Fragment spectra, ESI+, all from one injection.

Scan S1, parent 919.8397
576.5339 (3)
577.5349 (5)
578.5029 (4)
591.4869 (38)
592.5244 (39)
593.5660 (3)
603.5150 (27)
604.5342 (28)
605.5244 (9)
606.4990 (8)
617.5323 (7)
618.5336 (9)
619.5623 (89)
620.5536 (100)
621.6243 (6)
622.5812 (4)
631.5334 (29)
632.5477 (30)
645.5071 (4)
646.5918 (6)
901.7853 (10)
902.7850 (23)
Ion formula probably C57H111N2O6+. Another ion of the same compound would help confirm this. Retention 1719 s.

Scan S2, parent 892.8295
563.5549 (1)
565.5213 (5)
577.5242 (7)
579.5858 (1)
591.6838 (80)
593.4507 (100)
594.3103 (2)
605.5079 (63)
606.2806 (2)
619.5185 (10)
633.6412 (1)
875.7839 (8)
Ion formula probably C56H110NO6+. Much of the strong signal is not assigned to this ion. Retention 1721 s.

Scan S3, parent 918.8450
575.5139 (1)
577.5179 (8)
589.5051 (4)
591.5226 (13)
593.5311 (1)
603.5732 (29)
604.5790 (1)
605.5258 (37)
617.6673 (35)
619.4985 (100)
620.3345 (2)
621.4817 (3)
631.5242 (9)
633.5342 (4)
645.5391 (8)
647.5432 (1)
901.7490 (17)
The ion is C58H112NO6+. A better scan would help confirm this. Much of the strong signal is not assigned to this ion. Retention 1730 s.

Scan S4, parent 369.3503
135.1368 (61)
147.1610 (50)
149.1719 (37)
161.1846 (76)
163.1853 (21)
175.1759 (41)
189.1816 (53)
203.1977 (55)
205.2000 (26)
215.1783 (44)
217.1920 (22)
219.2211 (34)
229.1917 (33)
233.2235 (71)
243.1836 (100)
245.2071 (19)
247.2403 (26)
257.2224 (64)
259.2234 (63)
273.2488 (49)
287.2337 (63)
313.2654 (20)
Ion formula probably C27H45+. A better scan would help confirm this. Much of the strong signal is not assigned to this ion. Retention 1736 s.

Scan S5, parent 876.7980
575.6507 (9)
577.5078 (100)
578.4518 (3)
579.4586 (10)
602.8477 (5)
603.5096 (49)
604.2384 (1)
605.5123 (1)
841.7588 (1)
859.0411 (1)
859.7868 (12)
Ion formula probably C55H106NO6+. Estimated probability 0.81. Retention 1737 s.

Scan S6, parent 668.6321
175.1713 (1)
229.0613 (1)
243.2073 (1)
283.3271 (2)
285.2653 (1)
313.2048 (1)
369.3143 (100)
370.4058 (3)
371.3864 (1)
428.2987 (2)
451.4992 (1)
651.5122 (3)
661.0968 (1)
Ion formula probably C45H82NO2+. Estimated probability 0.72. Retention 1739 s.

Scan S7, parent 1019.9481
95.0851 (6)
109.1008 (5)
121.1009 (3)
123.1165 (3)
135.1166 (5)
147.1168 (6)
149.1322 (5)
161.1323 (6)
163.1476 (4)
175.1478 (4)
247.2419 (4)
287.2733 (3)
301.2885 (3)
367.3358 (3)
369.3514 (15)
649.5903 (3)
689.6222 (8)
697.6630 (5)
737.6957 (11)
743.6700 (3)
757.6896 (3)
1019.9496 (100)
Ion C72H123O2+, likely [M+H]+ of C72H122O2; structure open. A better scan would help confirm this. Estimated probability 0.71. Retention 1742 s.
Chance of each structure for C72H122O2 [M+H]+: CC(C)CCCC(C)C1CCC2C3CC=C4CC(CCCCCCCCC=CCCCCCCCC(=O)OC5CCC6(C)C(=CCC7C6CCC6(C)C(C(C)CCCC(C)C)CCC76)C5)CCC4(C)C3CCC12C: 0.25; other: 0.75

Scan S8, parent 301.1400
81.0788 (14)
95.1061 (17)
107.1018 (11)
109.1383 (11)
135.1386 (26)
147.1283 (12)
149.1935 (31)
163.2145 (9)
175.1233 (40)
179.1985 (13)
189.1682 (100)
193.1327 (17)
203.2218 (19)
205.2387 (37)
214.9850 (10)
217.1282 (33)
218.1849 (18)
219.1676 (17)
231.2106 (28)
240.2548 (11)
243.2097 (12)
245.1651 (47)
Ion formula probably C16H22NaO4+. Retention 1746 s.

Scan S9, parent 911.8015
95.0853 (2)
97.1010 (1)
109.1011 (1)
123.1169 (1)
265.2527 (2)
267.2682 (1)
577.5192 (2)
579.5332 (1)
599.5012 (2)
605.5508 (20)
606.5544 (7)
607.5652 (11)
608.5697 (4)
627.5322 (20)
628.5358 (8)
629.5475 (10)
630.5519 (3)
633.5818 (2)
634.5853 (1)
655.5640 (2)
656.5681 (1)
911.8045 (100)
Ion C57H108NaO6+, likely [M+Na]+ of C57H108O6; structure open. Class: Glycerolipids. Estimated probability 0.87. Retention 1751 s.

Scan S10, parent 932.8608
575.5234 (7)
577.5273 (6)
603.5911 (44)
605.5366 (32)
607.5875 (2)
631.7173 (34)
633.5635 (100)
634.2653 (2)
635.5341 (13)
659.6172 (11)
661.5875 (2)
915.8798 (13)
The ion is C59H114NO6+. Retention 1753 s.

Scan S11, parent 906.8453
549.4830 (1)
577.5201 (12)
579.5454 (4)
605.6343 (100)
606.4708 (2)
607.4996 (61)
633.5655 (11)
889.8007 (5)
Ion formula probably C57H112NO6+. A better scan would help confirm this. Retention 1756 s.

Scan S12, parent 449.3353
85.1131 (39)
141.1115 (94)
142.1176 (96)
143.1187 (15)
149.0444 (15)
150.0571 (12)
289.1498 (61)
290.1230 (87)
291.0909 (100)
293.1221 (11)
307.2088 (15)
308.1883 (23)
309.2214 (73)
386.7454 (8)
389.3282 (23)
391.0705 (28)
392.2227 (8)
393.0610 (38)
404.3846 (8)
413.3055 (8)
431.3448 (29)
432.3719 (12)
Ion formula probably C26H45N2O4+. A better scan would help confirm this. Much of the strong signal is not assigned to this ion. Retention 1762 s.

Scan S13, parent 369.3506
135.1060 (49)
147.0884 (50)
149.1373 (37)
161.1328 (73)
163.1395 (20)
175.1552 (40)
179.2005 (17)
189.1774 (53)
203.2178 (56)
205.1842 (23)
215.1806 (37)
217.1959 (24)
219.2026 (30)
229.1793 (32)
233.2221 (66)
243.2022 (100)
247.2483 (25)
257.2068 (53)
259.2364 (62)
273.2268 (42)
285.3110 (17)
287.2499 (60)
Ion formula probably C27H45+. A better scan would help confirm this. Much of the strong signal is not assigned to this ion. Retention 1777 s.

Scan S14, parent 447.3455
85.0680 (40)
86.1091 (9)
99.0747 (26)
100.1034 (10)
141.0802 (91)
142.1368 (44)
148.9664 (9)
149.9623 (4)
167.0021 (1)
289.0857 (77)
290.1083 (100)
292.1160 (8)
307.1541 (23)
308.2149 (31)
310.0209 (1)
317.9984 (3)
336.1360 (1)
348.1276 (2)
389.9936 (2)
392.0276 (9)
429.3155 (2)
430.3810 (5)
The ion is C28H47O4+. A better scan would help confirm this. Much of the strong signal is not assigned to this ion. Retention 1787 s.

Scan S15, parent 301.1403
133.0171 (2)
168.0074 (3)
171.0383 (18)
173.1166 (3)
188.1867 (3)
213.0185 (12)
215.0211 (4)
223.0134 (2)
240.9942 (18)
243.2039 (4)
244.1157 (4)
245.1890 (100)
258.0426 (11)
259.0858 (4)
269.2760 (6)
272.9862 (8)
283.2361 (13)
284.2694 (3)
Ion formula probably C16H22NaO4+. A better scan would help confirm this. Retention 1788 s.

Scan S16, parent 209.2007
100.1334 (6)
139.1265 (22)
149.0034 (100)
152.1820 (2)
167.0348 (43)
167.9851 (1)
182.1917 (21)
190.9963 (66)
The ion is C13H25N2+. A better scan would help confirm this. Much of the strong signal is not assigned to this ion. Retention 1795 s.

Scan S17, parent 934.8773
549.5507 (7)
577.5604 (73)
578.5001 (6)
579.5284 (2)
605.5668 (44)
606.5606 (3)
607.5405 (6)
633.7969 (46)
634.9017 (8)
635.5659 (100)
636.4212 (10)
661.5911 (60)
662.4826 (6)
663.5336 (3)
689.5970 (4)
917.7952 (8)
Ion formula probably C59H116NO6+. Retention 1797 s.

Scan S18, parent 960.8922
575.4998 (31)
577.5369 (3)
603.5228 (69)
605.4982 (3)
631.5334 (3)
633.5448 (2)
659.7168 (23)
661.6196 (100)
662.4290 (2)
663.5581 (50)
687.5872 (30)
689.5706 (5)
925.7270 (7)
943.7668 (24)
The ion is C61H118NO6+. Retention 1802 s.

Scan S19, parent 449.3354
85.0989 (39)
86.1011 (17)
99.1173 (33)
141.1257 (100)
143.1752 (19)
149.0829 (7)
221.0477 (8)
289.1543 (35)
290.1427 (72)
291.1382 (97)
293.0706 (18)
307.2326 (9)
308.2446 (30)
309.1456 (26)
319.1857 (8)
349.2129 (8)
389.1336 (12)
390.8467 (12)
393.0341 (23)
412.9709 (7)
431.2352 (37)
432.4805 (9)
Ion formula probably C26H45N2O4+. A better scan would help confirm this. Much of the strong signal is not assigned to this ion. Retention 1808 s.

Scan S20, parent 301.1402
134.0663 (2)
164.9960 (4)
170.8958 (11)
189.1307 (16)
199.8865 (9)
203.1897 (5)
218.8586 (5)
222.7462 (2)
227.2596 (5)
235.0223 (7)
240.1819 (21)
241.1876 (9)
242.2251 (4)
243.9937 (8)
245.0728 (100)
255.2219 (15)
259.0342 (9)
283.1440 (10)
Ion formula probably C16H22NaO4+. A better scan would help confirm this. Retention 1812 s.

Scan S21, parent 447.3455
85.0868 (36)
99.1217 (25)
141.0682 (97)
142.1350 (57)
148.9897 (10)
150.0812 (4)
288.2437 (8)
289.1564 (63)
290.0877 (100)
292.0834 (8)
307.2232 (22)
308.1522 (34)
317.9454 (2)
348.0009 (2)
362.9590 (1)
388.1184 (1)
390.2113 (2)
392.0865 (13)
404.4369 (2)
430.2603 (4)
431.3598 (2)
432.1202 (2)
Ion formula probably C28H47O4+. A better scan would help confirm this. Much of the strong signal is not assigned to this ion. Retention 1816 s.

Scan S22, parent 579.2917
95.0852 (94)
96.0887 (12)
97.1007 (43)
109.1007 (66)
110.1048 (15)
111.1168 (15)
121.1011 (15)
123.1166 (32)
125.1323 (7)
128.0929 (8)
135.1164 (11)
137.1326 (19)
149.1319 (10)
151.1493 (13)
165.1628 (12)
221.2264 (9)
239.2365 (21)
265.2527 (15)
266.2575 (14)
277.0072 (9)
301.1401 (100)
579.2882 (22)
By mass alone: 137.1326 C10H17+, 123.1166 C9H15+, 109.1007 C8H13+, 97.1007 C7H13+, 95.0852 C7H11+. No formula scored well. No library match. Retention 1830 s.

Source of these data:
Source: Homo sapiens
Material: plasma
Method: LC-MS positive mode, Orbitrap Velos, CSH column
Extract: modified Folch chloroform/methanol
Study: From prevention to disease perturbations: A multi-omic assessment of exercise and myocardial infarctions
